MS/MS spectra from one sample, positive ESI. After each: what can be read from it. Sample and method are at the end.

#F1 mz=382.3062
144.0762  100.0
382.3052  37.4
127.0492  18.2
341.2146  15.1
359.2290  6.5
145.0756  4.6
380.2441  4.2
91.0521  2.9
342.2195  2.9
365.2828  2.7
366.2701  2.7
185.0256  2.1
Best ion formula, uncertain: C21H40N3O3+. This scan alone may not settle the call. Confidence 0.79. Retention time: 6.0 min.
Annotated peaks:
  382.3052 C21H40N3O3+ (precursor)
  145.0756 C9H9N2+
  144.0762 C5H10N3O2+
  127.0492 C5H7N2O2+

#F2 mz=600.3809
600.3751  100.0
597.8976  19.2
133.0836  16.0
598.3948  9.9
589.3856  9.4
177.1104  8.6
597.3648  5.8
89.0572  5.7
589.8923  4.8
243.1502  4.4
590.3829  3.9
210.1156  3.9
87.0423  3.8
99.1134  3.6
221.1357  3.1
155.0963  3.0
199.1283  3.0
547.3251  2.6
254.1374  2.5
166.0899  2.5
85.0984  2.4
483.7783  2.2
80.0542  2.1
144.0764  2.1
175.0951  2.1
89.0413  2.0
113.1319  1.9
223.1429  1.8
Low-mass fragments fit 144.0764 C5H10N3O2+, 113.1319 C8H17+. Retention time: 6.0 min.

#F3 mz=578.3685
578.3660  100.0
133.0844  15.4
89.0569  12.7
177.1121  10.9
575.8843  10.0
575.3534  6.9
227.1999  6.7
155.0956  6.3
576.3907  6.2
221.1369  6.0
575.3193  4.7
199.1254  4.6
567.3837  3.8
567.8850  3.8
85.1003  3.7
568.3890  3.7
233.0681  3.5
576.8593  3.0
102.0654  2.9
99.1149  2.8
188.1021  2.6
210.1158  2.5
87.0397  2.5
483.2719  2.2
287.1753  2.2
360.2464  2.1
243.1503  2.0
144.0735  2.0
Best ion formula, uncertain: C32H52NO8+. Another ion of the same compound would help confirm this. Retention time: 6.0 min.

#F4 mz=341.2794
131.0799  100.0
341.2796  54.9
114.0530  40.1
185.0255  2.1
Ion formula C19H37N2O3+; adduct and structure open. This scan alone may not settle the call. Much of the strong signal is not assigned to this ion. Retention time: 6.0 min.

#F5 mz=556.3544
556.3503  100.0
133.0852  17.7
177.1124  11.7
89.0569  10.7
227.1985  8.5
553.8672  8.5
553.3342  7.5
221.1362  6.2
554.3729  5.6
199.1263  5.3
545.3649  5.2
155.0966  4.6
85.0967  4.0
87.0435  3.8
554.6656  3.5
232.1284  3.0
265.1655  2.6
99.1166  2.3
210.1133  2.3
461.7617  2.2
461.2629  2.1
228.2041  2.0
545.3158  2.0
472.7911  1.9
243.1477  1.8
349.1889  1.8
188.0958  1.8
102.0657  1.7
Low-mass fragments fit 102.0657 C3H8N3O+, 99.1166 C7H15+, 87.0435 C4H7O2+. Retention time: 6.0 min.

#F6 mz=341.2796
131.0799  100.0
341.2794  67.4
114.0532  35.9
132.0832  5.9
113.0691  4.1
Ion formula C19H37N2O3+; adduct and structure open. This scan alone may not settle the call. Much of the strong signal is not assigned to this ion. Retention time: 6.0 min.

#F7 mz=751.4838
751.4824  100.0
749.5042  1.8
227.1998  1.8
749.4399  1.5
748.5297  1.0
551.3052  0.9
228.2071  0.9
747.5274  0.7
Best ion formula, uncertain: C36H72NaO14+. Retention time: 6.1 min.

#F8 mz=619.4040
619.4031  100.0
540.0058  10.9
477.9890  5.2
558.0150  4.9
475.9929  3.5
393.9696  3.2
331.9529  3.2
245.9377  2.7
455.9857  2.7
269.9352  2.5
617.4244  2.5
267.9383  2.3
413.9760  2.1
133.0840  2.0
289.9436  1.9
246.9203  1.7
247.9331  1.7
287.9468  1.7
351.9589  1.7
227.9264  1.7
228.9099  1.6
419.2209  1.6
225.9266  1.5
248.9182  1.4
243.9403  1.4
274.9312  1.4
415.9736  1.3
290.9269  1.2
Best ion formula, uncertain: C30H60NaO11+. This scan alone may not settle the call. Retention time: 6.1 min.

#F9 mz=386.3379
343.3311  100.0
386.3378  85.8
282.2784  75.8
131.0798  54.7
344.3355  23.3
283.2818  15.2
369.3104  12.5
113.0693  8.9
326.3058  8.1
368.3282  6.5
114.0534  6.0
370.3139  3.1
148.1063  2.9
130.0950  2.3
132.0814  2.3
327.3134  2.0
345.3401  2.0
Precursor loses NH3 to 369.3104, HNCO to 343.3311. Retention time: 6.2 min.

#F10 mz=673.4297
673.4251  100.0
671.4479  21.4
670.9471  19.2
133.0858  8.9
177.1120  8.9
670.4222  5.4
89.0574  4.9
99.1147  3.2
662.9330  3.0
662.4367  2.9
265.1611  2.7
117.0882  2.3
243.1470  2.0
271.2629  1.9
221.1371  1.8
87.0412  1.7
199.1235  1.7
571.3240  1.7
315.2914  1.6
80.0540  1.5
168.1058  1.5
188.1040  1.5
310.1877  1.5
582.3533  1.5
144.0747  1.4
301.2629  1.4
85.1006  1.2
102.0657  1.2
Low-mass fragments fit 133.0858 C6H13O3+, 102.0657 C3H8N3O+, 85.1006 C6H13+. Commonly read as 133.0858 (polyethylene glycol unit), though other structures fit. Retention time: 6.2 min.

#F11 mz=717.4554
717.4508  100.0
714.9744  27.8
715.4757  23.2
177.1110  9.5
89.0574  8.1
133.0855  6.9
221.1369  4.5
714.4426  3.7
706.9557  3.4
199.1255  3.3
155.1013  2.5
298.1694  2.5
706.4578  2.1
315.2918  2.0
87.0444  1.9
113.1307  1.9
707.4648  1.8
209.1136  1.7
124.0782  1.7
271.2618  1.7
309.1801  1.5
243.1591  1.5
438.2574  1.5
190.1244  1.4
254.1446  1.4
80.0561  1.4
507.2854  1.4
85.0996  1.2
Low-mass fragments fit 133.0855 C6H13O3+, 87.0444 C4H7O2+. Commonly read as 133.0855 (polyethylene glycol unit), though other structures fit. Retention time: 6.2 min.

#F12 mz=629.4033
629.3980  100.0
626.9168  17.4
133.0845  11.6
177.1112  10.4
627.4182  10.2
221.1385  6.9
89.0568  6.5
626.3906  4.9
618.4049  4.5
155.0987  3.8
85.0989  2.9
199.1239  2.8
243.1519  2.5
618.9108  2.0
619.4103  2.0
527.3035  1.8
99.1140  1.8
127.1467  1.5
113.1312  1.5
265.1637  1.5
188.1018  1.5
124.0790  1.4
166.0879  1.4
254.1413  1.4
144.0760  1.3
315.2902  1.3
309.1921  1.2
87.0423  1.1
Low-mass fragments fit 144.0760 C5H10N3O2+. Retention time: 6.2 min.

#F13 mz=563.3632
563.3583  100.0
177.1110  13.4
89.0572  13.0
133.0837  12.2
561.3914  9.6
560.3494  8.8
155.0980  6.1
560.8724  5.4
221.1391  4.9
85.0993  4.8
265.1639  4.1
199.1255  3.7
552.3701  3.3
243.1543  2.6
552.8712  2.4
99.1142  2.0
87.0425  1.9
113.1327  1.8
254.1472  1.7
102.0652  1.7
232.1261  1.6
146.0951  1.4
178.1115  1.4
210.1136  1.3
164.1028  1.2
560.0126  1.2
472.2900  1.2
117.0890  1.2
Low-mass fragments fit 113.1327 C8H17+. Retention time: 6.2 min.

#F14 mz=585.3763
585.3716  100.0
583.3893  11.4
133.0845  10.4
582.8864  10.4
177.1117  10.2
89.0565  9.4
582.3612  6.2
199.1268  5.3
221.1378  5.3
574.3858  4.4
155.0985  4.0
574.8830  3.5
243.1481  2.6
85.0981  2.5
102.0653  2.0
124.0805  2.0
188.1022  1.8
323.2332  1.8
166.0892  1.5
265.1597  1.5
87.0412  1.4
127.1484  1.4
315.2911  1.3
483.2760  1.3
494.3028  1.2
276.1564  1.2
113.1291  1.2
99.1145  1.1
Best ion formula, uncertain: C33H54NaO7+. This scan alone may not settle the call. Retention time: 6.2 min.

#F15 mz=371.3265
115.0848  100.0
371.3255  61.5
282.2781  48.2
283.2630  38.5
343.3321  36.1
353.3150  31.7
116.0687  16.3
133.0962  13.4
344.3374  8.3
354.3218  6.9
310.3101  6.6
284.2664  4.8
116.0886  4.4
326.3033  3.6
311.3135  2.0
Ion formula C21H43N2O3+; adduct and structure open. Confidence 1.00. Retention time: 6.3 min.
Annotated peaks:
  371.3255 C21H43N2O3+ (precursor)
  353.3150 C21H41N2O2+ loss of H2O
  343.3321 C20H43N2O2+ loss of CO
  310.3101 C20H40NO+ loss of CH3NO2
  283.2630 C18H35O2+ loss of C3H8N2O
  282.2781 C18H36NO+ loss of C3H7NO2
  133.0962 C5H13N2O2+

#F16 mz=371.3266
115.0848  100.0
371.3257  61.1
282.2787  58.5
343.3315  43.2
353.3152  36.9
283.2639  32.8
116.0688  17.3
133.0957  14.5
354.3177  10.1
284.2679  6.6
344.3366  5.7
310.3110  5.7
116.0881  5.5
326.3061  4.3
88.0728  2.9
Best ion formula, uncertain: C21H43N2O3+. This scan alone may not settle the call. Confidence 0.81. Retention time: 6.3 min.
Annotated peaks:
  371.3257 C21H43N2O3+ (precursor)
  353.3152 C21H41N2O2+ loss of H2O
  343.3315 C20H43N2O2+ loss of CO
  326.3061 C20H40NO2+ loss of CH3NO
  310.3110 C20H40NO+ loss of CH3NO2
  283.2639 C18H35O2+ loss of C3H8N2O
  282.2787 C18H36NO+ loss of C3H7NO2

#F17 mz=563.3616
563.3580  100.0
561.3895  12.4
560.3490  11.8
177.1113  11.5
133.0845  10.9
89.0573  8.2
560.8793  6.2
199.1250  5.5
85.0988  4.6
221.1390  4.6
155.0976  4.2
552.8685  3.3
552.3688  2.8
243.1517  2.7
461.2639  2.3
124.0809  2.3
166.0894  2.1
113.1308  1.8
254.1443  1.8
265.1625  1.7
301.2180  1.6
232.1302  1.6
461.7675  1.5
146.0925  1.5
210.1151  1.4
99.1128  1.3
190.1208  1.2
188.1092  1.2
Unassigned. Retention time: 6.3 min.

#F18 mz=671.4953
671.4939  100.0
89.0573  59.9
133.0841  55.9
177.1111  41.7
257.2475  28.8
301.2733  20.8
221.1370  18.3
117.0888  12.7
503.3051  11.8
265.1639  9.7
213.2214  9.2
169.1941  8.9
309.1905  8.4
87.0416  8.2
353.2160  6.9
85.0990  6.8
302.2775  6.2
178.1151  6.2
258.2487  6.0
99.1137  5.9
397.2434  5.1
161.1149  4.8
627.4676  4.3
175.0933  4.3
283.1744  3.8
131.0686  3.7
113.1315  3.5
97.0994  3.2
C34H71O12+; most likely C34H70O12 as [M+H]+. No structure assigned. Class: Organooxygen compounds. Confidence 0.96. Retention time: 6.4 min.
Chance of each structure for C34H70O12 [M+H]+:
  CCCCCCCCCCCCOCCOCCOCCOCCOCCOCCOCCOCCOCCOCCOCCO 45%
  other 55%
Annotated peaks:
  671.4939 C34H71O12+ (precursor)
  627.4676 C32H67O11+ loss of C2H4O
  503.3051 C22H47O12+
  397.2434 C18H37O9+
  353.2160 C16H33O8+
  309.1905 C14H29O7+
  301.2733 C18H37O3+
  283.1744 C12H27O7+
  265.1639 C12H25O6+
  257.2475 C16H33O2+
  221.1370 C10H21O5+
  213.2214 C14H29O+
  169.1941 C12H25+
  113.1315 C8H17+

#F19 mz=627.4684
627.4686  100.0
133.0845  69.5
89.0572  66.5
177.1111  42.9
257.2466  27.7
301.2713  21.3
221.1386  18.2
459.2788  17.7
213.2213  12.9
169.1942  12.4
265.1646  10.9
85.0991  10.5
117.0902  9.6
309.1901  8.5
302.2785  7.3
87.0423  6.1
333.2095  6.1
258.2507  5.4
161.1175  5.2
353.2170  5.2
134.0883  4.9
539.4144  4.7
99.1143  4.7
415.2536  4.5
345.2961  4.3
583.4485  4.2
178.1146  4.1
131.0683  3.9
C32H67O11+; most likely C32H66O11 as [M+H]+. No structure assigned. Retention time: 6.4 min.
